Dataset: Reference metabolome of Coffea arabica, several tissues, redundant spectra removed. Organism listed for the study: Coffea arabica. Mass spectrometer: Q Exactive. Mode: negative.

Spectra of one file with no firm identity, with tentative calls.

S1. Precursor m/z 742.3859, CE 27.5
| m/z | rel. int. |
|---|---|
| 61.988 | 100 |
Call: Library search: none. Formula: undetermined.

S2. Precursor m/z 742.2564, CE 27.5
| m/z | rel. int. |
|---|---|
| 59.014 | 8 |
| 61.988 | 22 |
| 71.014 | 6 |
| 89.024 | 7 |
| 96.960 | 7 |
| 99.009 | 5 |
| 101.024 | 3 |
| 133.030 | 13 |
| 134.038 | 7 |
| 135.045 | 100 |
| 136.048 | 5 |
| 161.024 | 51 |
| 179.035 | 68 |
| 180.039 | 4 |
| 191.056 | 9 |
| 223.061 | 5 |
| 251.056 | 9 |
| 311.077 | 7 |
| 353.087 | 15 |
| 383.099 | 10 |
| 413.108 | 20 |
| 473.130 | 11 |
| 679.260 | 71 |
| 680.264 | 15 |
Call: Tentative composition C33H44NO18-. (p = 0.63).
Peak assignments: 59.014: C2H3O2-; 71.014: C3H3O2-; 89.024: C3H5O3-; 99.009: C4H3O3-; 133.030: C8H5O2-; 135.045: C8H7O2-; 161.024: C9H5O3-; 179.035: C9H7O4-; 191.056: C7H11O6-; 223.061: C11H11O5-; 251.056: C12H11O6-; 311.077: C14H15O8-; 383.099: C17H19O10-; 473.130: C20H25O13-

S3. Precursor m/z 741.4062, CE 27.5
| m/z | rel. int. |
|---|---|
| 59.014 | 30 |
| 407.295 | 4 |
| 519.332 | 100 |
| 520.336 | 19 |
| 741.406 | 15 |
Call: [M+CH3COO]- of C36H58O12; a weak lead is CC1CCC2(C(=O)OC3OC(CO)C(O)C(O)C3O)CCC3(C)C(=CCC4C5(C)CC(O)C(O)C(CO)(CO)C5CCC43C)C2C1(C)O or something close to it. Class: Prenol lipids. (p = 0.52).
Peak assignments: 59.014: C2H3O2-; 519.332: C30H47O7-; 741.406: C38H61O14- (precursor)
Ranked candidates for C36H58O12 [M+CH3COO]-: CC1(C)CCC2(C(=O)OC3OC(CO)C(O)C(O)C3O)CCC3(C)C(=CCC4C5(C)CC(O)C(O)C(CO)(CO)C5CCC43C)C2C1O (0.04); CC1CCC2(C(=O)OC3OC(CO)C(O)C(O)C3O)CCC3(C)C(=CCC4C5(C)CC(O)C(O)C(CO)(CO)C5CCC43C)C2C1(C)O (0.04); CC1(O)C(CO)CCC2(C(=O)OC3OC(CO)C(O)C(O)C3O)CCC3(C)C(=CCC4C5(C)CC(O)C(O)C(C)(CO)C5CCC43C)C21 (0.03); something else (0.89)

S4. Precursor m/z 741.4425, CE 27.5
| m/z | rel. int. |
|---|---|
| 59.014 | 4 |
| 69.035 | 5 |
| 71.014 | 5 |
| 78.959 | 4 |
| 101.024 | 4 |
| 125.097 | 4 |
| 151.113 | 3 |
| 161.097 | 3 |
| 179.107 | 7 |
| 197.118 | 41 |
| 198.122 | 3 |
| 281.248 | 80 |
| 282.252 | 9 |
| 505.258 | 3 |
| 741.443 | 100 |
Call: Tentative composition C39H65O13-. (p = 0.51).
Peak assignments: 59.014: C2H3O2-; 69.035: C4H5O-; 71.014: C3H3O2-; 101.024: C4H5O3-; 125.097: C8H13O-; 179.107: C11H15O2-; 197.118: C11H17O3-; 281.248: C18H33O2-; 741.443: C39H65O13- (precursor)

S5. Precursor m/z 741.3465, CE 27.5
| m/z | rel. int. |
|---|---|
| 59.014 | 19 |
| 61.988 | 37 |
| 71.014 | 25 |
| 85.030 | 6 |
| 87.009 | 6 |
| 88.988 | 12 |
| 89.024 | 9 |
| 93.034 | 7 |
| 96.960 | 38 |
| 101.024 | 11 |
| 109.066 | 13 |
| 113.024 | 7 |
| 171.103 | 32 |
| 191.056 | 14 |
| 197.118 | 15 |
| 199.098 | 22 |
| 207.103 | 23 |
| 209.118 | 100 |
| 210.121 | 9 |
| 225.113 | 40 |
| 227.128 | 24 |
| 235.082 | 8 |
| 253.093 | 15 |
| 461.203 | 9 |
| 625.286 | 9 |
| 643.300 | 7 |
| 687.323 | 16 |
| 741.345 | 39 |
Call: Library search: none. Formula: undetermined. Low-mass fragments fit 171.103 C9H15O3-, 113.024 C5H5O3-, 109.066 C7H9O-, 101.024 C4H5O3-, 93.034 C6H5O-, 89.024 C3H5O3-, 87.009 C3H3O3-, 85.030 C4H5O2-, 71.014 C3H3O2-, 59.014 C2H3O2-.

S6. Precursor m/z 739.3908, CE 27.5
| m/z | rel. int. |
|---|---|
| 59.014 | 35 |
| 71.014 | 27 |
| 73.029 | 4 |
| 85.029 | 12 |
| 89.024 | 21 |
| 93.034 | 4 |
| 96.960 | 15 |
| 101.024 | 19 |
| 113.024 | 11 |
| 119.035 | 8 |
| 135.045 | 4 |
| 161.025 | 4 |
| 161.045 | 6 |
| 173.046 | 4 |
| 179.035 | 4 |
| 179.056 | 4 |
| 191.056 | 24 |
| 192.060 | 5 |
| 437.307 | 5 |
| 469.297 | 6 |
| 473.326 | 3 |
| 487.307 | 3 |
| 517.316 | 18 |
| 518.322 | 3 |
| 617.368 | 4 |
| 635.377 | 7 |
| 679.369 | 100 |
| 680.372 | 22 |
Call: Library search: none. Formula: undetermined. Losses from the precursor: C2H4O2 to 679.369. Low-mass fragments fit 113.024 C5H5O3-, 101.024 C4H5O3-, 89.024 C3H5O3-, 85.029 C4H5O2-, 71.014 C3H3O2-, 59.014 C2H3O2-.

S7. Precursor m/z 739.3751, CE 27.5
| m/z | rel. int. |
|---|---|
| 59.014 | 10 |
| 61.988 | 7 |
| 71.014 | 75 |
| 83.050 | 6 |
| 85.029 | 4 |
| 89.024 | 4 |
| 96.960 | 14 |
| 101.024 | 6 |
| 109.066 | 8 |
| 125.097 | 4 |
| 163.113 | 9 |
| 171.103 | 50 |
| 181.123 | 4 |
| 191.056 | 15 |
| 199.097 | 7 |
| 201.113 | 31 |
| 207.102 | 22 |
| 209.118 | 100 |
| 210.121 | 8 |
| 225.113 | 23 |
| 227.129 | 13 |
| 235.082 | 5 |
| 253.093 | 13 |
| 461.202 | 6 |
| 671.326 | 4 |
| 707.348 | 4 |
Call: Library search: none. Formula: undetermined. Low-mass fragments fit 171.103 C9H15O3-, 163.113 C11H15O-, 109.066 C7H9O-, 101.024 C4H5O3-, 83.050 C5H7O-, 71.014 C3H3O2-, 59.014 C2H3O2-.

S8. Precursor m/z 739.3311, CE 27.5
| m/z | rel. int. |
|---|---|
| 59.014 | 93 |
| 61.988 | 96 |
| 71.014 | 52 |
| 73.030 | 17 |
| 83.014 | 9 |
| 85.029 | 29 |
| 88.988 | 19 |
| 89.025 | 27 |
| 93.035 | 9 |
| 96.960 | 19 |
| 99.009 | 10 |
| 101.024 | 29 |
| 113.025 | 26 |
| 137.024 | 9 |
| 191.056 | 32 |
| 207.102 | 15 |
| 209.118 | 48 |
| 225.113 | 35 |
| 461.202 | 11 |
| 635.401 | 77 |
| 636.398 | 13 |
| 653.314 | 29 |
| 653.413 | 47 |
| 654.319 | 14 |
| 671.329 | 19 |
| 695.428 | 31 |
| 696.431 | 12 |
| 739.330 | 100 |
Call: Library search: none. Formula: undetermined. Low-mass fragments fit 113.025 C5H5O3-, 101.024 C4H5O3-, 99.009 C4H3O3-, 93.035 C6H5O-, 89.025 C3H5O3-, 85.029 C4H5O2-, 83.014 C4H3O2-, 73.030 C3H5O2-, 71.014 C3H3O2-, 59.014 C2H3O2-.

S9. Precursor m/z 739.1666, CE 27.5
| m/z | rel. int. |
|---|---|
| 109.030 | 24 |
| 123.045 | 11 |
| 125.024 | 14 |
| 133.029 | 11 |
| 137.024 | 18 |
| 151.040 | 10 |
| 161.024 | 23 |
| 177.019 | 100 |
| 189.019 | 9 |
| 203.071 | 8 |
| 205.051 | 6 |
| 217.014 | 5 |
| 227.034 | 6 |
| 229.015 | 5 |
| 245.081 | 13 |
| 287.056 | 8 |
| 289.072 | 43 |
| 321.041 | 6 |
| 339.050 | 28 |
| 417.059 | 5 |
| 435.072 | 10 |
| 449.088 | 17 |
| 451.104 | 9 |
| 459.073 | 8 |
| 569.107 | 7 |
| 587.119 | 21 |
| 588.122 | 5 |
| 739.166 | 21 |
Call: Likely cinchonain IIa, O=C1CC(c2ccc(O)c(O)c2)c2c(cc(O)c3c2OC(c2ccc(O)c(O)c2)C(O)C3c2c(O)cc(O)c3c2OC(c2ccc(O)c(O)c2)C(O)C3)O1 (C39H32O15, [M-H]-). (p = 0.72).
Peak assignments: 109.030: C6H5O2- (piece *c1ccc(O)c(O)c1); 123.045: C7H7O2-; 125.024: C6H5O3-; 133.029: C8H5O2-; 137.024: C7H5O3-; 151.040: C8H7O3-; 161.024: C9H5O3-; 177.019: C9H5O4-; 203.071: C12H11O3-; 205.051: C11H9O4-; 227.034: C13H7O4-; 287.056: C15H11O6- (piece *c1c(O)cc(O)c2c1OC(c1ccc(O)c(O)c1)C(O)C2); 289.072: C15H13O6- (piece *c1c(O)cc(O)c2c1OC(c1ccc(O)c(O)c1)C(O)C2); 435.072: C23H15O9-; 449.088: C24H17O9-; 451.104: C24H19O9-; 459.073: C25H15O9-; 587.119: C31H23O12-; 739.166: C39H31O15- (precursor)
Ranked candidates for C39H32O15 [M-H]-: cinchonain IIa, O=C1CC(c2ccc(O)c(O)c2)c2c(cc(O)c3c2OC(c2ccc(O)c(O)c2)C(O)C3c2c(O)cc(O)c3c2OC(c2ccc(O)c(O)c2)C(O)C3)O1 (0.72); something else (0.28)

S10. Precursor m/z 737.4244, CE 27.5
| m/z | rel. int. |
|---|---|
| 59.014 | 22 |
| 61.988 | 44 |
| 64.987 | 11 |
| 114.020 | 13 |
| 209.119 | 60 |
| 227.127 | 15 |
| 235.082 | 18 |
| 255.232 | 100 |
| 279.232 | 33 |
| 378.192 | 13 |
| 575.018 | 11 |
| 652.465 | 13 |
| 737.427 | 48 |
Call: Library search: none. Formula: undetermined. Low-mass fragments fit 114.020 C4H4NO3-, 59.014 C2H3O2-.

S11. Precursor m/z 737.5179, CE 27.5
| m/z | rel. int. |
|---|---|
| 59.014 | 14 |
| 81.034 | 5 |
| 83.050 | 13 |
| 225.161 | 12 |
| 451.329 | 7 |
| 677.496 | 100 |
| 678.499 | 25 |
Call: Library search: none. Formula: undetermined. Low-mass fragments fit 83.050 C5H7O-, 81.034 C5H5O-, 59.014 C2H3O2-.

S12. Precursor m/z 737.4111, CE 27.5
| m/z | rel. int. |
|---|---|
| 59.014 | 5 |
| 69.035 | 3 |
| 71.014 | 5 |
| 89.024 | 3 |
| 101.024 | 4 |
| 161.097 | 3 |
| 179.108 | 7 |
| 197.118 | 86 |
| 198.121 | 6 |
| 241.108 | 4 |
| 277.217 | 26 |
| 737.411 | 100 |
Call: C39H61O13-; most likely C39H62O13 as [M-H]-. No structure assigned. (p = 0.77).
Peak assignments: 59.014: C2H3O2-; 71.014: C3H3O2-; 101.024: C4H5O3-; 179.108: C11H15O2-; 197.118: C11H17O3-; 241.108: C12H17O5-; 277.217: C18H29O2-; 737.411: C39H61O13- (precursor)

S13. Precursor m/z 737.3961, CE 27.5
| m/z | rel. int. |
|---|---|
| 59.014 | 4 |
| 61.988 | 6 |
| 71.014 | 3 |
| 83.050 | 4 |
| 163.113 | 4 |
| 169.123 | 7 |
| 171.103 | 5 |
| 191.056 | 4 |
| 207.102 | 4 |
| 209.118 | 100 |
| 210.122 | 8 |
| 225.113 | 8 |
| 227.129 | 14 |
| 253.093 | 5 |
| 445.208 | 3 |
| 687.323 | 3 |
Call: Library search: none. Formula: undetermined. Low-mass fragments fit 169.123 C10H17O2-.

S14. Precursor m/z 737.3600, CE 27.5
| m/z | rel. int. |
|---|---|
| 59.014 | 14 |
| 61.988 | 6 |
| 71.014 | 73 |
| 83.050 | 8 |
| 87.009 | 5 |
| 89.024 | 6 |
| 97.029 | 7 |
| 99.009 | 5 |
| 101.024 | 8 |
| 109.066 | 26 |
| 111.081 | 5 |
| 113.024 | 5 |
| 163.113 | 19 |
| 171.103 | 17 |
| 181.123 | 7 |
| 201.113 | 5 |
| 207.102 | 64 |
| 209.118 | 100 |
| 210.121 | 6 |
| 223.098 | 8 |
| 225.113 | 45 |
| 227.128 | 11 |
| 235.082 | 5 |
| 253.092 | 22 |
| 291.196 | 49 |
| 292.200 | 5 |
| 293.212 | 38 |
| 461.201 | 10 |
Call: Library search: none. Formula: undetermined. Low-mass fragments fit 171.103 C9H15O3-, 163.113 C11H15O-, 113.024 C5H5O3-, 109.066 C7H9O-, 101.024 C4H5O3-, 97.029 C5H5O2-, 89.024 C3H5O3-, 83.050 C5H7O-, 71.014 C3H3O2-, 59.014 C2H3O2-.

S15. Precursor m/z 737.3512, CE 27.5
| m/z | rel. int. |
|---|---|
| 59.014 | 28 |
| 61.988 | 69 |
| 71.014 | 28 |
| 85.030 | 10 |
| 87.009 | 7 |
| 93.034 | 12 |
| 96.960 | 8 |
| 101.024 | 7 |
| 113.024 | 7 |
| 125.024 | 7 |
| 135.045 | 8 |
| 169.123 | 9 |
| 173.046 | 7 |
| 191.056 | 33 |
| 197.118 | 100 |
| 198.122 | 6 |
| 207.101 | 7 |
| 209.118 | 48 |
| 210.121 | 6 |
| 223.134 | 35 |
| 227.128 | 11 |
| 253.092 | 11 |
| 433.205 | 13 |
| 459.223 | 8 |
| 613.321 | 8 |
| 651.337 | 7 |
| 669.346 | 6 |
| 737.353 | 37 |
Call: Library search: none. Formula: undetermined. Low-mass fragments fit 125.024 C6H5O3-, 113.024 C5H5O3-, 101.024 C4H5O3-, 93.034 C6H5O-, 87.009 C3H3O3-, 85.030 C4H5O2-, 71.014 C3H3O2-, 59.014 C2H3O2-.

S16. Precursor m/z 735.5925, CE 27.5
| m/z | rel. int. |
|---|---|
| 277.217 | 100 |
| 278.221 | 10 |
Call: Tentative composition C48H79O5-. (p = 0.68).
Peak assignments: 277.217: C18H29O2-

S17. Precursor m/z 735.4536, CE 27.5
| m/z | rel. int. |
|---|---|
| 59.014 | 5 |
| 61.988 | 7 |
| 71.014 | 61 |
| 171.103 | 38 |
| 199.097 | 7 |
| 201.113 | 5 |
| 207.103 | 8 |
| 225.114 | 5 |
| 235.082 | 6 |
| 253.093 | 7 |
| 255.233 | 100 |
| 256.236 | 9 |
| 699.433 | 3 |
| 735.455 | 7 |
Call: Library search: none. Formula: undetermined. Low-mass fragments fit 171.103 C9H15O3-, 71.014 C3H3O2-, 59.014 C2H3O2-.

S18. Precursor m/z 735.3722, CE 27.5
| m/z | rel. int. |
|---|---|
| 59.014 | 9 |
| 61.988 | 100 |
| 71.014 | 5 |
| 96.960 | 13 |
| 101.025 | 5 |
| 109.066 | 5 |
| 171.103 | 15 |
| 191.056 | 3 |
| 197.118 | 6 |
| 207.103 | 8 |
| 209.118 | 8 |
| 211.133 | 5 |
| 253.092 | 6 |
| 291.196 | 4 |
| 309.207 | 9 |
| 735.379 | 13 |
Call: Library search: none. Formula: undetermined. Low-mass fragments fit 171.103 C9H15O3-, 71.014 C3H3O2-, 59.014 C2H3O2-.

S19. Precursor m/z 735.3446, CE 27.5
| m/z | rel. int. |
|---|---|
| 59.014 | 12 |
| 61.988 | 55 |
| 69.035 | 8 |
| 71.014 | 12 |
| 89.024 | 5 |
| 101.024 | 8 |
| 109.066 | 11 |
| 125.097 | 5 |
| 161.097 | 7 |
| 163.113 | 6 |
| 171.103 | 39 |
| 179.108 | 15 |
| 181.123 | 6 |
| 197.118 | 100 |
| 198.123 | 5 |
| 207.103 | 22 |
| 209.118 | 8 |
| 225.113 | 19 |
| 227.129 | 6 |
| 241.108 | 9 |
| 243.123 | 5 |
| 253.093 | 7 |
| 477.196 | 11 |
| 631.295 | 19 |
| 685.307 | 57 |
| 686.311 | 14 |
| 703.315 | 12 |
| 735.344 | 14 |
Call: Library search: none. Formula: undetermined. Low-mass fragments fit 171.103 C9H15O3-, 163.113 C11H15O-, 161.097 C11H13O-, 109.066 C7H9O-, 101.024 C4H5O3-, 71.014 C3H3O2-, 69.035 C4H5O-, 59.014 C2H3O2-.
